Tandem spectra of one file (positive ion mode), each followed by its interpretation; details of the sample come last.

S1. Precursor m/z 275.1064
70.0656/25.2 [C4H8N+],
86.0966/9.4 [C5H12N+],
93.0701/9.6 [C7H9+],
104.0530/14.3 [C4H10NS+],
107.0857/9.4 [C8H11+],
116.0709/100.0 [C5H10NO2+],
119.0858/10.2 [C9H11+],
133.1014/10.0 [C10H13+],
135.0807/8.8 [C9H11O+],
161.0963/11.1,
194.1178/13.8 [C11H16NO2+ loss of H3NO2S],
210.1115/11.3,
221.1176/9.9,
256.1170/28.1
-> Ion C11H19N2O4S+, likely [M+H]+ of C11H18N2O4S; structure open. This scan alone may not settle the call. Confidence 0.92. RT 136 s.
Ranked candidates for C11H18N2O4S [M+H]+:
  21% CSCCC(NC=O)C(=O)N1CCCC1C(=O)O (in silico)
  79% other

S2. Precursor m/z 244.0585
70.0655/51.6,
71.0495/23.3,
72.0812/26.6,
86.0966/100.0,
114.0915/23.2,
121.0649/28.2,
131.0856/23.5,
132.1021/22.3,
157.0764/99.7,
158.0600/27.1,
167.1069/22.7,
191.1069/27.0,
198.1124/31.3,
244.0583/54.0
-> Composition C11H11NNaO4+; not identified further. This ion alone may not settle the call. RT 127 s.

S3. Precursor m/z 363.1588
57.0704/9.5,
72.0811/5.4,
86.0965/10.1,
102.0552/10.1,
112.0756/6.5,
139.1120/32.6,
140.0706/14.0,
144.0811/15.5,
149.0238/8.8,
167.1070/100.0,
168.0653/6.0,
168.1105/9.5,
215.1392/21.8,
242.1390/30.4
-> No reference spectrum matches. Ranked ion formulas (unconfirmed): C15H27N2O6S+ 0.49. Low-mass fragments fit 168.0653 C8H10NO3+, 167.1070 C10H15O2+, 144.0811 C10H10N+, 140.0706 C7H10NO2+, 139.1120 C9H15O+, 112.0756 C6H10NO+, 102.0552 C4H8NO2+, 86.0965 C5H12N+, 72.0811 C4H10N+, 57.0704 C4H9+. RT 85 s.

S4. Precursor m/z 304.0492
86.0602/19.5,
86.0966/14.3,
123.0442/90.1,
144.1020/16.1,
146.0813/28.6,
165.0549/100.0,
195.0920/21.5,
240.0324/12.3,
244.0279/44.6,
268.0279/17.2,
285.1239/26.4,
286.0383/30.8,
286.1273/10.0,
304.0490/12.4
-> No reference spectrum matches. Ranked ion formulas (unconfirmed): C11H14NO7S+ 0.84. The first would be C11H13NO7S as [M+H]+. Under C11H14NO7S+: fragments: 286.0383 C11H12NO6S+, 268.0279 C11H10NO5S+, 244.0279 C9H10NO5S+, 240.0324 C10H10NO4S+, 165.0549 C9H9O3+, 123.0442 C7H7O2+, 86.0602 C4H8NO+. Mass differences fit H2O to 286.0383, 2 H2O to 268.0279, C2H4O2 to 244.0279, CH2O2 + H2O to 240.0324. RT 118 s.

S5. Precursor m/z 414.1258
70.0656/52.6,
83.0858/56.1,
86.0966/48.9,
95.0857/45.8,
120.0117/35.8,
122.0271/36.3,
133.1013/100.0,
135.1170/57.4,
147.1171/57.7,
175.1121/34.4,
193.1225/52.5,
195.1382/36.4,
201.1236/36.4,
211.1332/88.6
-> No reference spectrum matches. No confident formula. Low-mass fragments fit 147.1171 C11H15+, 135.1170 C10H15+, 133.1013 C10H13+, 95.0857 C7H11+, 86.0966 C5H12N+, 83.0858 C6H11+, 70.0656 C4H8N+. Commonly read as 86.0966 (leucine or isoleucine immonium), 70.0656 (proline immonium), though other structures fit. RT 142 s.

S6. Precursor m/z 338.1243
70.0655/2.4,
81.0339/3.9,
109.0286/2.9,
130.0654/100.0 [C9H8N+],
131.0528/2.8,
131.0688/9.9,
144.9932/3.4,
145.0287/2.6,
162.0552/11.8 [C9H8NO2+],
176.0709/18.3 [C10H10NO2+],
177.0549/19.0 [C10H9O3+],
209.1040/2.0,
217.0475/2.3
-> [M+H]+ of C16H19NO7; a weak lead is 1-DL-(Indole-3-acetyl)-myo-inositol, O=C(Cc1c[nH]c2ccccc12)OC1C(O)C(O)C(O)C(O)C1O or something close to it. Confidence 0.50. RT 124 s.
Ranked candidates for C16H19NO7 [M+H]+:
  26% 1-DL-(Indole-3-acetyl)-myo-inositol, O=C(Cc1c[nH]c2ccccc12)OC1C(O)C(O)C(O)C(O)C1O
  15% Iaa-glucose, O=C(Cc1c[nH]c2ccccc12)OC1OC(CO)C(O)C(O)C1O
  59% other

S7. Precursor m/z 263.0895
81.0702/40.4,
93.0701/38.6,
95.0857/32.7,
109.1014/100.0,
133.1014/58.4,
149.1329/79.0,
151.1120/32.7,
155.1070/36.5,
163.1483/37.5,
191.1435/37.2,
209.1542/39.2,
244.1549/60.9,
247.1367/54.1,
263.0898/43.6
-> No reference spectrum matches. No confident formula. Low-mass fragments fit 155.1070 C9H15O2+, 151.1120 C10H15O+, 133.1014 C10H13+, 109.1014 C8H13+, 95.0857 C7H11+, 93.0701 C7H9+, 81.0702 C6H9+. RT 146 s.

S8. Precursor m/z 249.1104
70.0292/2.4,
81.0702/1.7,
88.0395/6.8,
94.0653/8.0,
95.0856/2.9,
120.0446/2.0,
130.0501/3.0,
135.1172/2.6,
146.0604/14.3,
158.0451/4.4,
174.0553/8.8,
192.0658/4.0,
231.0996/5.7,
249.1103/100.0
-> Ion formula probably C12H18NaO4+. This ion alone may not settle the call. RT 143 s.

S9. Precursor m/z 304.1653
72.0812/92.3 [C4H10N+],
135.0807/16.6 [C9H11O+],
144.0810/14.1 [C10H10N+],
159.0920/32.3 [C10H11N2+],
188.0708/83.6 [C11H10NO2+],
197.0448/15.6,
202.1076/76.4,
205.0975/53.8 [C11H13N2O2+ loss of C5H9NO],
233.1540/36.4 [C15H21O2+ loss of CHN3O],
251.1646/25.0,
269.1752/100.0,
270.1788/17.6,
287.1396/21.4 [C16H19N2O3+ loss of NH3],
304.1651/14.7 [C16H22N3O3+ (precursor)]
-> Likely Val-trp, CC(C)C(N)C(=O)NC(Cc1c[nH]c2ccccc12)C(=O)O or a close isomer (C16H21N3O3, [M+H]+). Confidence 0.76. RT 134 s.
Ranked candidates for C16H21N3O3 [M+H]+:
  76% Val-trp, CC(C)C(N)C(=O)NC(Cc1c[nH]c2ccccc12)C(=O)O
  4% 2-(2-aminopentanoylamino)-3-(1H-indol-3-yl)propanoic acid, CCCC(N)C(=O)NC(Cc1c[nH]c2ccccc12)C(=O)O
  20% other

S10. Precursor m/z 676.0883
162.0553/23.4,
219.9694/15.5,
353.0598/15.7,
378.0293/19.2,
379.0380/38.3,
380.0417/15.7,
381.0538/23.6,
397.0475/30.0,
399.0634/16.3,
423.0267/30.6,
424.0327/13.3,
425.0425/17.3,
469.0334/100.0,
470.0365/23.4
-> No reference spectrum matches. No confident formula. RT 113 s.

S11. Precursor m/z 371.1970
60.0813/100.0 [C3H10N+],
70.0655/17.1 [C4H8N+],
86.0967/57.3 [C5H12N+],
107.0493/43.4 [C7H7O+],
120.0810/34.7 [C8H10N+],
121.0650/75.5 [C8H9O+],
132.1022/18.6 [C6H14NO2+],
146.0603/68.2 [C9H8NO+],
147.0443/24.4 [C9H7O2+],
206.0815/35.0 [C11H12NO3+],
214.0823/20.0,
242.1504/15.6,
282.1453/59.9,
371.1973/66.3 [C21H27N2O4+ (precursor)]
-> Ion C21H27N2O4+, likely [M]+ of C21H27N2O4; structure open. Confidence 0.81. RT 147 s.
Ranked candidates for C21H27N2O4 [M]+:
  22% C[N+](C)(C)C(Cc1ccc(O)cc1)C(=O)NC(Cc1ccccc1)C(=O)O (in silico)
  78% other

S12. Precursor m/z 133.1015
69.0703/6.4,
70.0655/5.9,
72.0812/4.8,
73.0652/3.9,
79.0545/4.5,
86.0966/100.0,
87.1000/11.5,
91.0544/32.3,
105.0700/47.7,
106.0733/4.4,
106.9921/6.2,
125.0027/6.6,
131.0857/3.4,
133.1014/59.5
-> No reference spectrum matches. No confident formula. Mass differences fit C2H4 to 105.0700, C3H6 to 91.0544. Low-mass fragments fit 105.0700 C8H9+, 91.0544 C7H7+. Commonly read as 91.0544 (benzyl or tropylium), though other structures fit. RT 132 s.

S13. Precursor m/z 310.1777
70.0656/10.3 [C4H8N+],
72.0811/15.1 [C4H10N+],
85.0286/37.4 [C4H5O2+],
98.0602/29.6 [C5H8NO+],
115.0868/86.0 [C5H11N2O+],
120.0811/10.3 [C8H10N+],
128.0709/15.1 [C6H10NO2+],
136.0395/9.3 [C7H6NO2+],
137.0600/100.0 [C8H9O2+],
138.0631/8.8,
149.0600/11.7 [C9H9O2+],
179.0701/8.4 [C10H11O3+],
211.1079/10.2 [C10H15N2O3+ loss of C5H9NO],
293.1501/70.0 [C15H21N2O4+ loss of NH3]
-> Ion C15H24N3O4+, likely [M+H]+ of C15H23N3O4; structure open. Confidence 0.79. RT 129 s.
Ranked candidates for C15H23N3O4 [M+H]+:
  12% COc1cc(CCC(=O)NCCCCNC(N)=O)ccc1O (in silico)
  88% other

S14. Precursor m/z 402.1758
70.0655/30.6,
72.0812/17.8,
84.0809/9.9,
86.0967/13.0,
88.0759/11.7,
162.0551/10.7 [C9H8NO2+],
208.0607/9.0 [C10H10NO4+],
317.1601/11.4 [C15H25O7+ loss of C3H3NO2],
319.6928/8.5,
372.1911/8.7,
374.1807/11.0 [C17H28NO8+ loss of CO],
383.0157/8.1,
391.2556/8.7,
402.1748/100.0 [C18H28NO9+ (precursor)]
-> Ion formula probably C18H28NO9+. This scan alone may not settle the call. Confidence 0.88. RT 101 s.

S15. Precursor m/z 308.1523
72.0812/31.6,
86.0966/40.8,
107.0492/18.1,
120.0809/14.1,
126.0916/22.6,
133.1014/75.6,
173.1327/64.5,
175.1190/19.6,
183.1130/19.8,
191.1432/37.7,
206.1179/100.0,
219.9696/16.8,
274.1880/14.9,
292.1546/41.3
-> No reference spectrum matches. No confident formula. Low-mass fragments fit 173.1327 C13H17+, 133.1014 C10H13+, 126.0916 C7H12NO+, 120.0809 C8H10N+, 107.0492 C7H7O+, 86.0966 C5H12N+, 72.0812 C4H10N+. Commonly read as 86.0966 (leucine or isoleucine immonium), though other structures fit. RT 109 s.

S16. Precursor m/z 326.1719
70.0656/44.4 [C4H8N+],
86.0966/32.4 [C5H12N+],
114.0916/69.3 [C6H12NO+],
118.0863/63.6 [C5H12NO2+],
126.0222/52.2,
126.0664/41.7 [C5H8N3O+],
162.0553/74.8 [C9H8NO2+],
193.0497/38.3 [C10H9O4+],
198.0873/30.6 [C8H12N3O3+],
211.0604/29.4 [C10H11O5+],
224.0900/38.4,
264.0183/39.0,
280.1661/100.0 [C14H22N3O3+ loss of CH2O2],
326.1713/68.9 [C15H24N3O5+ (precursor)]
-> Ion C15H24N3O5+, likely [M+H]+ of C15H23N3O5; structure open. This scan alone may not settle the call. Confidence 0.76. RT 116 s.

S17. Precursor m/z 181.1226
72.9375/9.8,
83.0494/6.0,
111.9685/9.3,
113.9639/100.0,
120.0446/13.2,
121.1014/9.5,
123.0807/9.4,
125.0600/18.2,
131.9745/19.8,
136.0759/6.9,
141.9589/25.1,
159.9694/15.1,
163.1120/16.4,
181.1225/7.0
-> Ion formula probably C11H17O2+. This scan alone may not settle the call. Much of the strong signal is not assigned to this ion. RT 147 s.

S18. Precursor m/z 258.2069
70.0655/3.0 [C4H8N+],
117.0701/17.4 [C9H9+],
119.0857/2.1 [C9H11+],
149.0965/1.7,
163.0756/4.8,
177.0912/4.0,
195.1018/5.2,
205.0863/2.6,
222.1856/7.1 [C14H24NO+ loss of 2 H2O],
223.0969/2.8,
240.1962/39.9 [C14H26NO2+ loss of H2O],
241.1073/3.1,
241.1996/6.1,
258.2068/100.0 [C14H28NO3+ (precursor)]
-> Ion C14H28NO3+, likely [M+H]+ of C14H27NO3; structure open. Confidence 0.76. RT 144 s.
Ranked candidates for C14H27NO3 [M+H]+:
  14% CC1NC(CCCCCCCC(=O)O)CCC1O
  86% other

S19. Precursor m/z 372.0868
60.0449/19.9 [C2H6NO+],
86.0967/14.1 [C5H12N+],
130.0502/19.4 [C5H8NO3+],
130.0655/9.6 [C9H8N+],
140.0708/61.4 [C7H10NO2+],
147.0767/19.9 [C5H11N2O3+],
162.0554/10.8 [C9H8NO2+],
163.0587/10.2,
188.0709/100.0 [C11H10NO2+],
198.0763/73.5 [C9H12NO4+],
205.0976/58.3 [C11H13N2O2+],
246.1240/11.5 [C13H16N3O2+],
274.1190/10.1 [C14H16N3O3+ loss of H2O4S],
292.1295/59.1 [C14H18N3O4+ loss of SO3]
-> Ion C14H18N3O7S+, likely [M+H]+ of C14H17N3O7S; structure open. Confidence 0.87. RT 90 s.
Ranked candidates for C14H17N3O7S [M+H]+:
  21% NC(COS(=O)(=O)O)C(=O)NC(Cc1c[nH]c2ccccc12)C(=O)O (in silico)
  79% other

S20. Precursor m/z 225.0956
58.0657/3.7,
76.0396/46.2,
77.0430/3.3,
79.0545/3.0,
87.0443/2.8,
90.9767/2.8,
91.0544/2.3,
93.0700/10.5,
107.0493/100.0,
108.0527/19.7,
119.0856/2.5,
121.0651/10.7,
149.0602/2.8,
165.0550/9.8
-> Tentatively 2-[3-(4-hydroxyphenyl)propanoylamino]acetic acid, O=C(O)CNC(=O)CCc1ccc(O)cc1 (C11H13NO4, [M+H]+). What was isolated is the M+1 isotope of that ion. Confidence 0.69. RT 87 s.

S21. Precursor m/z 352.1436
70.0655/78.9 [C4H8N+],
84.0810/60.4 [C5H10N+],
86.0966/61.2 [C5H12N+],
126.0221/26.6 [C2H8NO3S+],
130.0864/24.4 [C6H12NO2+],
136.0760/67.1 [C8H10NO+],
143.1182/100.0,
151.1120/35.0 [C10H15O+],
179.1069/43.2 [C11H15O2+],
182.0814/32.3 [C9H12NO3+],
207.0656/25.3 [C11H11O4+],
222.1495/28.3 [C13H20NO2+],
248.1398/52.7,
296.1722/28.7
-> Ion formula probably C14H26NO7S+. This scan alone may not settle the call. Confidence 0.65. RT 127 s.

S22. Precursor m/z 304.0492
60.0813/22.8 [C3H10N+],
69.0703/21.8 [C5H9+],
85.0286/88.0 [C4H5O2+],
93.0701/34.6 [C7H9+],
111.1170/23.0,
115.0756/25.6 [C6H11O2+],
139.0757/23.3 [C8H11O2+],
199.0966/23.3,
202.0172/17.7 [C7H8NO4S+],
227.0920/17.1,
242.0121/17.7 [C9H8NO5S+ loss of C2H6O2],
244.0278/100.0 [C9H10NO5S+ loss of C2H4O2],
268.0276/32.6 [C11H10NO5S+ loss of 2 H2O],
286.0381/30.8 [C11H12NO6S+ loss of H2O]
-> Composition C11H14NO7S+; not identified further. This scan alone may not settle the call. Confidence 0.93. RT 79 s.

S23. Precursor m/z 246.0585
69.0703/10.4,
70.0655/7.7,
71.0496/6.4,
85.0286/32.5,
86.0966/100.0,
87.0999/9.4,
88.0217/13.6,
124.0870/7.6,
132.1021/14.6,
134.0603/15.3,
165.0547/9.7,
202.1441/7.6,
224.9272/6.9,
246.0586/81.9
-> Ion formula probably C13H12NO2S+. This spectrum alone may not be enough to confirm it. RT 96 s.

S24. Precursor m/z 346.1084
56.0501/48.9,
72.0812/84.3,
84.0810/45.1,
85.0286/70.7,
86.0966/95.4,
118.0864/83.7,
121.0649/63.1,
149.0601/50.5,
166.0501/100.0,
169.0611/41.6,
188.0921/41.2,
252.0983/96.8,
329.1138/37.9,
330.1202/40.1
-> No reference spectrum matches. No confident formula. Low-mass fragments fit 169.0611 C7H9N2O3+, 121.0649 C8H9O+, 118.0864 C5H12NO2+, 86.0966 C5H12N+, 85.0286 C4H5O2+, 84.0810 C5H10N+, 72.0812 C4H10N+. Commonly read as 86.0966 (leucine or isoleucine immonium), 84.0810 (lysine or pipecolate immonium), though other structures fit. RT 126 s.

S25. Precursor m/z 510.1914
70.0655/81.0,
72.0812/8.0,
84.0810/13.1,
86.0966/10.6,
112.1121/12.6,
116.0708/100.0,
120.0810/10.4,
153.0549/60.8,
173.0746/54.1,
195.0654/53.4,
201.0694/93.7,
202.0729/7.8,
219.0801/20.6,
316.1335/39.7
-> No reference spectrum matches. Ranked ion formulas (unconfirmed): C23H32N3O8S+ 0.41. Low-mass fragments fit 153.0549 C8H9O3+, 120.0810 C8H10N+, 116.0708 C5H10NO2+, 112.1121 C7H14N+, 86.0966 C5H12N+, 84.0810 C5H10N+, 72.0812 C4H10N+, 70.0655 C4H8N+. Commonly read as 70.0655 (proline immonium), though other structures fit. RT 126 s.

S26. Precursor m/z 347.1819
72.0811/100.0 [C4H10N+],
74.0604/35.3 [C3H8NO+],
86.0966/67.3 [C5H12N+],
102.0552/30.9 [C4H8NO2+],
118.0864/23.6 [C5H12NO2+],
121.0648/24.0 [C8H9O+],
129.1024/30.8 [C6H13N2O+],
158.1004/24.5,
170.0816/22.5 [C8H12NO3+],
175.1077/22.8 [C7H15N2O3+],
187.1077/35.3 [C8H15N2O3+],
188.0920/65.9 [C8H14NO4+],
201.1234/75.8 [C9H17N2O3+],
203.1214/49.5
-> Ion formula probably C15H27N2O7+. This scan alone may not settle the call. Confidence 0.77. RT 129 s.

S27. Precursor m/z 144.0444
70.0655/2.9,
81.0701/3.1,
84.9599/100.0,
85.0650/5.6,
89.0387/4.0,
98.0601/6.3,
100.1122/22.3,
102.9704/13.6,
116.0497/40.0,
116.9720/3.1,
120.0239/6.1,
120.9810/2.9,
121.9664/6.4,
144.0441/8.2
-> Composition C9H6NO+; not identified further. Much of the strong signal is not assigned to this ion. RT 115 s.

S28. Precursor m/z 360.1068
70.0655/6.9 [C4H8N+],
72.0812/7.1 [C4H10N+],
84.0810/12.6 [C5H10N+],
85.0286/15.1 [C4H5O2+],
86.0966/21.8 [C5H12N+],
105.0337/37.2 [C7H5O+],
116.0708/6.8 [C5H10NO2+],
118.0866/5.7 [C5H12NO2+],
121.0649/6.9 [C8H9O+],
149.0598/10.0 [C9H9O2+],
163.0756/100.0 [C10H11O2+],
164.0790/8.9,
165.0914/4.2 [C10H13O2+],
360.1055/14.3 [C16H19NNaO7+ (precursor)]
-> Ion C16H19NNaO7+, likely [M+Na]+ of C16H19NO7; structure open. This ion alone may not settle the call. Confidence 0.74. RT 125 s.

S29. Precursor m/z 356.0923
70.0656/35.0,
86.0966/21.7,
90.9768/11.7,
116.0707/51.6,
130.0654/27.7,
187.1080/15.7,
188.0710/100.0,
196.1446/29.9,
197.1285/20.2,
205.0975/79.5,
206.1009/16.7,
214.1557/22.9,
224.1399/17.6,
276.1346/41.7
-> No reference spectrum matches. Ranked ion formulas (unconfirmed): C14H18N3O6S+ 0.09. Mass differences fit SO3 to 276.1346. Low-mass fragments fit 130.0654 C9H8N+, 116.0707 C5H10NO2+, 86.0966 C5H12N+, 70.0656 C4H8N+. Commonly read as 130.0654 (indole methylene), 86.0966 (leucine or isoleucine immonium), 70.0656 (proline immonium), though other structures fit. RT 101 s.

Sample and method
Source: Mus musculus
MS platform: Q Exactive
Material: feces
Method: C18 positive mode DDA Q Exactive
Data set: Maternal Infant Mouse Antibiotics
Tags: antibiotics, milk
